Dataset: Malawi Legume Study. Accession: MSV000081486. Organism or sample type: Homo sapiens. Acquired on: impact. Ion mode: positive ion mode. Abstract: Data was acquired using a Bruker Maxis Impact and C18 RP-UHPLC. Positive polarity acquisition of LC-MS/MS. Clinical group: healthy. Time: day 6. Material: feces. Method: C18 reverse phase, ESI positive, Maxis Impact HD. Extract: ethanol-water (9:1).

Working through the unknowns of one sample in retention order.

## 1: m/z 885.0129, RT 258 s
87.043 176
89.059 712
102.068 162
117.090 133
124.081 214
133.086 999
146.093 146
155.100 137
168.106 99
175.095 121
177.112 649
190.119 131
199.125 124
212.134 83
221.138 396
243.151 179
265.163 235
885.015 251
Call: Low-mass fragments fit 89.059 C4H9O2+, 87.043 C4H7O2+. Often a marker: 89.059 (polyethylene glycol unit); isomers are possible.

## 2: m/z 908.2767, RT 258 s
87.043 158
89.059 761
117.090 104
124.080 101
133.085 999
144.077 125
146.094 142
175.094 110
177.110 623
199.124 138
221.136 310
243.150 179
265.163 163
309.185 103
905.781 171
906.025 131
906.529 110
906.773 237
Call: Low-mass fragments fit 89.059 C4H9O2+, 87.043 C4H7O2+. Often a marker: 89.059 (polyethylene glycol unit); isomers are possible.

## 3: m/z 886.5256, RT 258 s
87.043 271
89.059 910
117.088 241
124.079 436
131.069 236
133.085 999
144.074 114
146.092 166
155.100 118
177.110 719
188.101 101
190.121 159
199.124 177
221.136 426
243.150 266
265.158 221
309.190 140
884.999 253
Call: Low-mass fragments fit 89.059 C4H9O2+, 87.043 C4H7O2+. Often a marker: 89.059 (polyethylene glycol unit); isomers are possible.

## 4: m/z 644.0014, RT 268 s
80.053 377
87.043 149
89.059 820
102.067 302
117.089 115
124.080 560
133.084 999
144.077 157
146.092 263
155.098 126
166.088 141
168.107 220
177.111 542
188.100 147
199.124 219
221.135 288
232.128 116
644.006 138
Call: Low-mass fragments fit 166.088 C9H12NO2+, 89.059 C4H9O2+, 87.043 C4H7O2+. Often a marker: 89.059 (polyethylene glycol unit); isomers are possible.

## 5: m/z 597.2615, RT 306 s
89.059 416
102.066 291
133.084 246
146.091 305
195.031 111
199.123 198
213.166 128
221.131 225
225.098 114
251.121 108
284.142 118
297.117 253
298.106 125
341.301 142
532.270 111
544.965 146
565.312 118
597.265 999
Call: Low-mass fragments fit 146.091 C5H12N3O2+, 89.059 C4H9O2+. Often a marker: 89.059 (polyethylene glycol unit); isomers are possible.

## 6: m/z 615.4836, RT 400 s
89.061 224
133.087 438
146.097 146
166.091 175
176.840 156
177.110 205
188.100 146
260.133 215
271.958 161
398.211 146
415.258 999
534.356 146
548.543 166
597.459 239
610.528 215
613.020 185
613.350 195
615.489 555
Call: Low-mass fragments fit 146.097 C10H12N+, 89.061 C4H9O2+. Often a marker: 89.061 (polyethylene glycol unit); isomers are possible.

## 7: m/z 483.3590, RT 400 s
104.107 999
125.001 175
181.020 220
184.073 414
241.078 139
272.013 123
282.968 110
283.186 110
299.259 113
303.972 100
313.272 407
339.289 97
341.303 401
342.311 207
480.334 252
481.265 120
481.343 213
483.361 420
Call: Low-mass fragments fit 104.107 C5H14NO+. Often a marker: 104.107 (choline); isomers are possible.

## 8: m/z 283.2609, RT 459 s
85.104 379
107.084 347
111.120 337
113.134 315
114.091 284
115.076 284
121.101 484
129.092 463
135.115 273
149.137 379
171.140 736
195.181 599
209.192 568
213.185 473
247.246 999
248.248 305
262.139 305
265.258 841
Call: Ion formula C18H35O2+; adduct and structure open. A better scan would help confirm this. Some main peaks are unassigned, so the spectrum may be mixed.

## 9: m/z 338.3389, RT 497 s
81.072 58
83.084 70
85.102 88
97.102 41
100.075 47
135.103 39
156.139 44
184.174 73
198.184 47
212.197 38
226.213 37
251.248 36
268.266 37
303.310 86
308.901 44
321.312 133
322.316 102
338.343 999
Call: Losses from the precursor: NH3 to 321.312. Low-mass fragments fit 97.102 C7H13+, 85.102 C6H13+, 83.084 C6H11+.

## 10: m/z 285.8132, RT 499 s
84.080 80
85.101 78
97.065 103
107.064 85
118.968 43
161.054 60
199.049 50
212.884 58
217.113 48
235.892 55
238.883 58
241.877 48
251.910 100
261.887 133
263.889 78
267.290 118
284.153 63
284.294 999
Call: Low-mass fragments fit 85.101 C6H13+, 84.080 C5H10N+.

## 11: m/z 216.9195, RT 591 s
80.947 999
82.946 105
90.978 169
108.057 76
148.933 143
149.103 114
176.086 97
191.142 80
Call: Likely salt cluster ion: C2O2ClF3Na3+. Confidence 0.97.
